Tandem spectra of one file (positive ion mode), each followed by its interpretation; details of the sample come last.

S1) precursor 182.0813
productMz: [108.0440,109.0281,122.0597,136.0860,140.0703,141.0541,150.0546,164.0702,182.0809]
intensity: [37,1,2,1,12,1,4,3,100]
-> [M+H]+ of C9H11NO3; best candidate, uncertain: N-(4-hydroxy-3-methoxyphenyl)acetamide, COc1cc(NC(C)=O)ccc1O. RT = 146 s.
Peaks: 108.0440 C6H6NO+ (C3H6O2 lost) | 122.0597 C7H8NO+ (C2H4O2 lost) | 140.0703 C7H10NO2+ (C2H2O lost) | 150.0546 C8H8NO2+ (CH4O lost) | 164.0702 C9H10NO2+ (H2O lost) | 182.0809 C9H12NO3+ precursor
Structure candidates for C9H11NO3 [M+H]+, most likely first: N-(4-hydroxy-3-methoxyphenyl)acetamide, COc1cc(NC(C)=O)ccc1O 53% | N-(3-hydroxy-4-methoxyphenyl)acetamide, COc1ccc(NC(C)=O)cc1O 9% | other 38%

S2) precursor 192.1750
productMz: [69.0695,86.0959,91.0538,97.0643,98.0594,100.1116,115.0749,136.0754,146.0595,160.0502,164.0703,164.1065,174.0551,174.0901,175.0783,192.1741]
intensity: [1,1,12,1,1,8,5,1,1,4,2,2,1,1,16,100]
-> The ion is C13H22N+. RT = 175 s

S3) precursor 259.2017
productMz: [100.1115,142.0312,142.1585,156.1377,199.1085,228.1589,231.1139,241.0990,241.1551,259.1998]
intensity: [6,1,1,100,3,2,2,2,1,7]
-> Best ion formula, uncertain: C13H27N2O3+. Class: Carboxylic acids and derivatives. RT = 181 s.
Peaks: 100.1115 C6H14N+ | 156.1377 C9H18NO+ | 259.1998 C13H27N2O3+ precursor

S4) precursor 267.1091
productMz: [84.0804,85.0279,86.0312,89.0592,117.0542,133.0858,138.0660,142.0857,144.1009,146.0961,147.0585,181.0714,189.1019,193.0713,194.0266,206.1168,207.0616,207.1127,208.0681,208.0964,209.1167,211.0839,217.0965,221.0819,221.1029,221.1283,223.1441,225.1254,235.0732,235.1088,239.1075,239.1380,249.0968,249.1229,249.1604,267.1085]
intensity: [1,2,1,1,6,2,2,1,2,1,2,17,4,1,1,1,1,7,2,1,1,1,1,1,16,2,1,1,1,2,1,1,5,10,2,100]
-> [M+H]+ of C11H14N4O4; best candidate, uncertain: 1-(3-carboxypropyl)-3,7-dimethylxanthine, Cn1cnc2c1c(=O)n(CCCC(=O)O)c(=O)n2C. Class: Imidazopyrimidines. RT = 191 s.
Peaks: 84.0804 C5H10N+ | 85.0279 C4H5O2+ | 89.0592 C4H9O2+ | 117.0542 C5H9O3+ | 138.0660 C6H8N3O+ | 142.0857 C7H12NO2+ | 146.0961 C10H12N+ | 181.0714 C7H9N4O2+ (C4H6O2 lost) | 193.0713 C8H9N4O2+ (C3H6O2 lost) | 221.1029 C10H13N4O2+ (CH2O2 lost) | 249.0968 C11H13N4O3+ (H2O lost) | 267.1085 C11H15N4O4+ precursor
Structure candidates for C11H14N4O4 [M+H]+, most likely first: 1-(3-carboxypropyl)-3,7-dimethylxanthine, Cn1cnc2c1c(=O)n(CCCC(=O)O)c(=O)n2C 58% | other 42%

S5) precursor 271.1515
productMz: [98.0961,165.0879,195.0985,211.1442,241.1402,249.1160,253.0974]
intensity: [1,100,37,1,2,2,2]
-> Unassigned. RT = 240 s

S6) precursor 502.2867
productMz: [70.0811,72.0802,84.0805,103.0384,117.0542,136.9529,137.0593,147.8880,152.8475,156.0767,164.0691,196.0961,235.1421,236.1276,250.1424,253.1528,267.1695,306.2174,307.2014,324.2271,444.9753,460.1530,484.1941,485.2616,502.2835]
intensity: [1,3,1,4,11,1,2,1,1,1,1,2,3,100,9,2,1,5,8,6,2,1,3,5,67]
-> Best ion formula, uncertain: C21H44NO12+. A better scan would help confirm this. RT = 253 s.
Peaks: 103.0384 C4H7O3+ | 117.0542 C5H9O3+ | 236.1276 C13H18NO3+ | 250.1424 C14H20NO3+ | 502.2835 C21H44NO12+ precursor

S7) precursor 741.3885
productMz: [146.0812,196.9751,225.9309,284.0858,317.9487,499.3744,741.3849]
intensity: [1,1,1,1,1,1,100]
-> Best ion formula, uncertain: C32H62NaO17+. This ion alone may not settle the call. RT = 262 s

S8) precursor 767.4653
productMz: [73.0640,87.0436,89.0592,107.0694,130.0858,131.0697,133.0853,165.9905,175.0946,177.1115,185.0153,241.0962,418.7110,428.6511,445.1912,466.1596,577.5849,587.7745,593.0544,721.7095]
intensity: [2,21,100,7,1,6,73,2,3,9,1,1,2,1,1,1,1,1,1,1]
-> Likely HO-PEG17-OH, OCCOCCOCCOCCOCCOCCOCCOCCOCCOCCOCCOCCOCCOCCOCCOCCOCCO (C34H70O18, [M+H]+). Class: Organooxygen compounds. RT = 278 s.
Peaks: 87.0436 C4H7O2+ | 89.0592 C4H9O2+ (piece *CCOCCO) | 107.0694 C4H11O3+ (piece *OCCOCCO) | 131.0697 C6H11O3+ | 133.0853 C6H13O3+ (piece *CCOCCOCCO) | 177.1115 C8H17O4+ (piece *CCOCCOCCOCCO)
Structure candidates for C34H70O18 [M+H]+, most likely first: HO-PEG17-OH, OCCOCCOCCOCCOCCOCCOCCOCCOCCOCCOCCOCCOCCOCCOCCOCCOCCO 80% | other 20%

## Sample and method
Source given for the study: environmental samples
Mass spectrometer: LTQ Orbitrap Elite
Latitude and longitude as deposited: 32.55 N, 117.08 W
Site: Tijuana River
Extract: PPL solid-phase extraction
Setting: river water (Tijuana River)
Method: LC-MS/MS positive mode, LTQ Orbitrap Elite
Material: seawater or river water
Title: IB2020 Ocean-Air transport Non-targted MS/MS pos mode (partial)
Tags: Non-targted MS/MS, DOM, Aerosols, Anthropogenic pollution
